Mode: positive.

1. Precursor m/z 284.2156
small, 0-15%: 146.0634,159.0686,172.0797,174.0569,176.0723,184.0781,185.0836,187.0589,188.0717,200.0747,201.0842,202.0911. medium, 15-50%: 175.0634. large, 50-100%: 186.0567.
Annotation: Probably not a sample metabolite as such: calcium adduct ion, CaC14H32N2O+. Elutes at 282 s.

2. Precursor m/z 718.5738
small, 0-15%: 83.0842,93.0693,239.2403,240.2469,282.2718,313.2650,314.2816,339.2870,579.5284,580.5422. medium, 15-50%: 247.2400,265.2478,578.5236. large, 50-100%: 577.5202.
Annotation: Tentative composition C40H81NO7P+. A better scan would help confirm this. Elutes at 523 s.
Annotated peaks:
83.0842 C6H11+
93.0693 C7H9+
247.2400 C18H31+
339.2870 C21H39O3+
577.5202 C37H69O4+

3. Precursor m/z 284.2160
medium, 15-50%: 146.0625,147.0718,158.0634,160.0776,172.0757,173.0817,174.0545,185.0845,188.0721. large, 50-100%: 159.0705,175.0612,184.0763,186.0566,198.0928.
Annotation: Probably not a sample metabolite as such: calcium adduct ion, CaC14H32N2O+. Elutes at 272 s.

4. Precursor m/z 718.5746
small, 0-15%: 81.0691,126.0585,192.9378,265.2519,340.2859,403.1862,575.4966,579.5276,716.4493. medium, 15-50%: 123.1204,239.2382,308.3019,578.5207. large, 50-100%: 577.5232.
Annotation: Tentative composition C40H81NO7P+. A better scan would help confirm this. Elutes at 525 s.
Annotated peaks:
81.0691 C6H9+
239.2382 C16H31O+
265.2519 C18H33O+
340.2859 C20H38NO3+
577.5232 C37H69O4+

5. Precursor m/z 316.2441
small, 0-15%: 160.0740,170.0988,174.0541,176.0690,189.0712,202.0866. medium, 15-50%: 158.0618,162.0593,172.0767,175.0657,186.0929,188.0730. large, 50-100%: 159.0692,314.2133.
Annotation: Probably not a sample metabolite as such: calcium adduct ion, CaC15H36N2O2+. A better scan would help confirm this. Elutes at 311 s.

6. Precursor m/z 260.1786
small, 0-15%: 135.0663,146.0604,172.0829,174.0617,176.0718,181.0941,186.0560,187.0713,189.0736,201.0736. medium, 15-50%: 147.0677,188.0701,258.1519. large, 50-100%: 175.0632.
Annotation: Probably not a sample metabolite as such: calcium adduct ion, CaC11H28N2O2+. Elutes at 268 s.

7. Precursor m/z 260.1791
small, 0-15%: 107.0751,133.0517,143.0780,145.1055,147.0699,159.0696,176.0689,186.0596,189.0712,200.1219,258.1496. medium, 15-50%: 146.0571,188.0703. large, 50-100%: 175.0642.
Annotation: Probably not a sample metabolite as such: calcium adduct ion, CaC11H28N2O2+. Elutes at 270 s.

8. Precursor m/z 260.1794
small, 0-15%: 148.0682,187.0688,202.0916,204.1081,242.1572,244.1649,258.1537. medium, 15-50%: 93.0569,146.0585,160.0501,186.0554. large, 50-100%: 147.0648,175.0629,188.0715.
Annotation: Probably not a sample metabolite as such: calcium adduct ion, CaC11H28N2O2+. Elutes at 413 s.

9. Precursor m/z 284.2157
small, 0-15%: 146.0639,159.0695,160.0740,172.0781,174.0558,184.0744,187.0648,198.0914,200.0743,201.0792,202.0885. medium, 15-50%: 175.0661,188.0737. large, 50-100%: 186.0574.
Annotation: Probably not a sample metabolite as such: calcium adduct ion, CaC14H32N2O+. Elutes at 280 s.

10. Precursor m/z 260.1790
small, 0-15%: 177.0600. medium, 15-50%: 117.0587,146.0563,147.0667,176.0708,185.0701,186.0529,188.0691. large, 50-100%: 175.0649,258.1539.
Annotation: Probably not a sample metabolite as such: calcium adduct ion, CaC11H28N2O2+. Elutes at 272 s.

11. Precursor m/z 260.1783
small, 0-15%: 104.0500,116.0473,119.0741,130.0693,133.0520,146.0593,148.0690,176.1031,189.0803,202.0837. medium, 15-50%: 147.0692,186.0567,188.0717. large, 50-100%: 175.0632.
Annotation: Probably not a sample metabolite as such: calcium adduct ion, CaC11H28N2O2+. Elutes at 282 s.

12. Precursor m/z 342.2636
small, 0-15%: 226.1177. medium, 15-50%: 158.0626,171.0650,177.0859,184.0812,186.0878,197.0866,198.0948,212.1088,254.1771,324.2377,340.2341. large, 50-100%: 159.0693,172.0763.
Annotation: Tentative composition C19H36NO4+. Elutes at 316 s.

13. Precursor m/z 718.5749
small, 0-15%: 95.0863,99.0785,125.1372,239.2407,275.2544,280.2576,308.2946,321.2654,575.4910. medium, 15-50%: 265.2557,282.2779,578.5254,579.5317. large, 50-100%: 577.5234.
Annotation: Tentative composition C40H81NO7P+. A better scan would help confirm this. Elutes at 515 s.
Annotated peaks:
95.0863 C7H11+
282.2779 C18H36NO+
308.2946 C20H38NO+
577.5234 C37H69O4+

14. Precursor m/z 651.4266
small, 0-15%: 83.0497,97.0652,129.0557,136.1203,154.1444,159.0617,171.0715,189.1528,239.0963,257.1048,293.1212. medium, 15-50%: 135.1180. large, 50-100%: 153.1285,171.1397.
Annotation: Tentative composition C33H63O12+. Elutes at 285 s.
Annotated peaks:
83.0497 C5H7O+
97.0652 C6H9O+
129.0557 C6H9O3+
135.1180 C10H15+
153.1285 C10H17O+
171.1397 C10H19O2+
293.1212 C12H21O8+

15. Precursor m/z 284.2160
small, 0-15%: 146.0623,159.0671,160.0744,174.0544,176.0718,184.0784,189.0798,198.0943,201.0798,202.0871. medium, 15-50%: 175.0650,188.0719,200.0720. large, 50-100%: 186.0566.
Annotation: Probably not a sample metabolite as such: calcium adduct ion, CaC14H32N2O+. Elutes at 285 s.

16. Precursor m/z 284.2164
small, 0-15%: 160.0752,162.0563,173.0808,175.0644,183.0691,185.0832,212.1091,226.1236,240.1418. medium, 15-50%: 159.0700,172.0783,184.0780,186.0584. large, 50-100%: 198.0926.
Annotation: Probably not a sample metabolite as such: calcium adduct ion, CaC14H32N2O+. Elutes at 270 s.

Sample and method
Organism or sample type: Pseudomonas aeruginosa
Instrument: microTOF LC
Extract: ethyl acetate/methanol
Genotype: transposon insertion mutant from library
Strain: PA14
Project: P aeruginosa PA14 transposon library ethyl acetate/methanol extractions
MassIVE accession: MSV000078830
